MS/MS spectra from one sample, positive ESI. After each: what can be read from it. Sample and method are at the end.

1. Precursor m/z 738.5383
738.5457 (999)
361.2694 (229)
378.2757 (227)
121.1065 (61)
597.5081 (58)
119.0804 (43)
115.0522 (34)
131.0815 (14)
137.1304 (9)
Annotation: The ion is C42H77NO7P+. It comes off at 7.0 min.

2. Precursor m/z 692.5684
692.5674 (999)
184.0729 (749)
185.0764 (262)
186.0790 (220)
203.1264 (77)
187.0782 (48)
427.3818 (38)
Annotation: Tentative formulas, best first: C37H79N3O6P+, score 0.22. It comes off at 5.7 min.

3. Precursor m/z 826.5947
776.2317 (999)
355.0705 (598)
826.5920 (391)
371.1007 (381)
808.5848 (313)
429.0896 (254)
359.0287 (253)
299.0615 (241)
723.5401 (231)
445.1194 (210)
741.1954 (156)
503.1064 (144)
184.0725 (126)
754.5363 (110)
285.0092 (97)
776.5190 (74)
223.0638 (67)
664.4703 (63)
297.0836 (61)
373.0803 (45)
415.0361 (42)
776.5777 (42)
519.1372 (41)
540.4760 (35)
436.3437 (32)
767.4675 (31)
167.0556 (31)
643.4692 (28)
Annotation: Ion formula probably C46H85NO9P+. This ion alone may not settle the call. It comes off at 5.5 min.

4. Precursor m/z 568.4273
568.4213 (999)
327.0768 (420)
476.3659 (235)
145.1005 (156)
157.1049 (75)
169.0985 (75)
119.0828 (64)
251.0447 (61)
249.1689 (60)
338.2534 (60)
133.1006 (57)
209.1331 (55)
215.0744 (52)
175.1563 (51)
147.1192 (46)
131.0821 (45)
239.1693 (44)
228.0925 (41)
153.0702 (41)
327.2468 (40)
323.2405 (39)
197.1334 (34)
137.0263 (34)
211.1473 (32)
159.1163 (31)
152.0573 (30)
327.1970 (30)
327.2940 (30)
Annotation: Low-mass fragments fit 159.1163 C12H15+, 145.1005 C11H13+, 133.1006 C10H13+. It comes off at 5.1 min.

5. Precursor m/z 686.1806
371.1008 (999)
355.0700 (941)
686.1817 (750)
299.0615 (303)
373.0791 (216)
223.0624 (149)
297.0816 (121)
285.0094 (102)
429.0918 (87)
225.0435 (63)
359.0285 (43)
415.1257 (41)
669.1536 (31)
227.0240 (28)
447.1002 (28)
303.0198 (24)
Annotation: Likely siloxane background ion. Confidence 0.95. It comes off at 6.1 min.

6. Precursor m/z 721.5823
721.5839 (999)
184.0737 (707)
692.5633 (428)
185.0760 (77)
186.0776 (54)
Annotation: C39H82N2O7P+; most likely C39H81N2O7P as [M+H]+. No structure assigned. Confidence 0.71. It comes off at 5.7 min.
Peaks:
721.5839 C39H82N2O7P+ precursor
184.0737 C5H15NO4P+

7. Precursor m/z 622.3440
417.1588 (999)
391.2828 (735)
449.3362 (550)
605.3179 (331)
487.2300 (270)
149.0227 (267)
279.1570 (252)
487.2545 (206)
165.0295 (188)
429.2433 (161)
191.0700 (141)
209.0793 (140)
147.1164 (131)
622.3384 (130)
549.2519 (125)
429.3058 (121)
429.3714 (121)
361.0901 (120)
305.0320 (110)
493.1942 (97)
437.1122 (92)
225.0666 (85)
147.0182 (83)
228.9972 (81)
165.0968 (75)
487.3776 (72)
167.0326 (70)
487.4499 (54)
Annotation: Losses from the precursor: NH3 to 605.3179. Low-mass fragments fit 147.1164 C11H15+. It comes off at 5.2 min.

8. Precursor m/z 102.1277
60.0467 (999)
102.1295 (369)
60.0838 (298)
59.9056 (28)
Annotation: Ion formula probably C6H16N+. May be an in-source fragment. Some main peaks are unassigned, so the spectrum may be mixed. It comes off at 5.6 min.

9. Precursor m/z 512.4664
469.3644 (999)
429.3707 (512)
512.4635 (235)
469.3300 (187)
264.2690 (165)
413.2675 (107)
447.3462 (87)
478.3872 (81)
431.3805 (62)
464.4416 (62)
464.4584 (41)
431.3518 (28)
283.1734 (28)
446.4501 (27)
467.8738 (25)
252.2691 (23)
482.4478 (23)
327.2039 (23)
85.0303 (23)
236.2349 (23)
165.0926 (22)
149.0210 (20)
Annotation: Ion formula probably C31H62NO4+. Some main peaks are unassigned, so the spectrum may be mixed. It comes off at 5.5 min.

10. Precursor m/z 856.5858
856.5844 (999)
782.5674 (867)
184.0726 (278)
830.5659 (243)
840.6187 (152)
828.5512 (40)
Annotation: Ion formula probably C50H83NO8P+. A better scan would help confirm this. It comes off at 6.1 min.

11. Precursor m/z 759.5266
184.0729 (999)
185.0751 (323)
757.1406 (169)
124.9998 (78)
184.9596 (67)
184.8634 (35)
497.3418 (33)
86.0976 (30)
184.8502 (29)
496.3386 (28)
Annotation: Tentative formulas, best first: C40H76N2O9P+, score 0.09. It comes off at 6.4 min.

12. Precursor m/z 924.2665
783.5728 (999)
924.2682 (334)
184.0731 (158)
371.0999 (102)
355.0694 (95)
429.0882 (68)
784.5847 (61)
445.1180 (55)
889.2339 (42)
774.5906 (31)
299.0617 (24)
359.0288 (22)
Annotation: Likely siloxane background ion. A better scan would help confirm this. Confidence 0.93. It comes off at 6.8 min.

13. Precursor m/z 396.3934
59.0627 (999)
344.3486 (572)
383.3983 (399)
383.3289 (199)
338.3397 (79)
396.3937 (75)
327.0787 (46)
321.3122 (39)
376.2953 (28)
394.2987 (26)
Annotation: Ion formula probably C24H50N3O+. This ion alone may not settle the call. Some main peaks are unassigned, so the spectrum may be mixed. It comes off at 4.5 min.

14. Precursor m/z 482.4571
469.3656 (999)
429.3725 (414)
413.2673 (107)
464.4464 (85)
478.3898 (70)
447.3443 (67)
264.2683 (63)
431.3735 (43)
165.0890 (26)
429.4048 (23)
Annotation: Ion formula probably C30H60NO3+. A better scan would help confirm this. Some main peaks are unassigned, so the spectrum may be mixed. It comes off at 5.5 min.

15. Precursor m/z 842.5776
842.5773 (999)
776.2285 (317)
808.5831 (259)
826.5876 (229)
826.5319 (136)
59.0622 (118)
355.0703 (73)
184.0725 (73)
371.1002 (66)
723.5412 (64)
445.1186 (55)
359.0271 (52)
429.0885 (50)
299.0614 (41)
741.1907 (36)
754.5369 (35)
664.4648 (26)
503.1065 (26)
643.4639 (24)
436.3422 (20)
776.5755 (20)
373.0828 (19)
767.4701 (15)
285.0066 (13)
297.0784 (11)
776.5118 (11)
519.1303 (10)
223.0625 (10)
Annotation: Ion formula probably C50H76N5O6+. This ion alone may not settle the call. It comes off at 5.6 min.

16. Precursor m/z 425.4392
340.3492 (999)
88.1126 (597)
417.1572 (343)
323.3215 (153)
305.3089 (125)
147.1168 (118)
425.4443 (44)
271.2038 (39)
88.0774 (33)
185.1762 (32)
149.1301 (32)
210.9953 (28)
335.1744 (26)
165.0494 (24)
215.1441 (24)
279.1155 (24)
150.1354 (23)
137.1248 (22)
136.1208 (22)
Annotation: Low-mass fragments fit 147.1168 C11H15+, 88.1126 C5H14N+. It comes off at 4.6 min.

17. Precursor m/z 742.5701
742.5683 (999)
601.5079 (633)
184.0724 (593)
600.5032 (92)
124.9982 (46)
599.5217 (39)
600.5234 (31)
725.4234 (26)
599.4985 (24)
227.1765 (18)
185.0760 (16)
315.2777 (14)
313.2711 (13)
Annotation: Ion formula probably C40H82NNaO7P+. This ion alone may not settle the call. Confidence 0.78. It comes off at 6.4 min.

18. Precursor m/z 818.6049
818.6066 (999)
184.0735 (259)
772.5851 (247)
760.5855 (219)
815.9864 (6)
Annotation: Ion formula probably C48H85NO7P+. A better scan would help confirm this. It comes off at 6.8 min.

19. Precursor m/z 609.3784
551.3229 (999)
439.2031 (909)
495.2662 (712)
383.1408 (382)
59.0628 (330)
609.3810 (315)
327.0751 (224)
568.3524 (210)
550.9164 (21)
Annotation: Ion formula probably C36H54N2O4P+. This ion alone may not settle the call. Confidence 0.71. It comes off at 5.7 min.
Peaks:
609.3810 C36H54N2O4P+ precursor
568.3524 C34H51NO4P+ loss of C2H3N
495.2662 C30H40O4P+
439.2031 C26H32O4P+
383.1408 C22H24O4P+

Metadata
Run type: pooled QC
Title: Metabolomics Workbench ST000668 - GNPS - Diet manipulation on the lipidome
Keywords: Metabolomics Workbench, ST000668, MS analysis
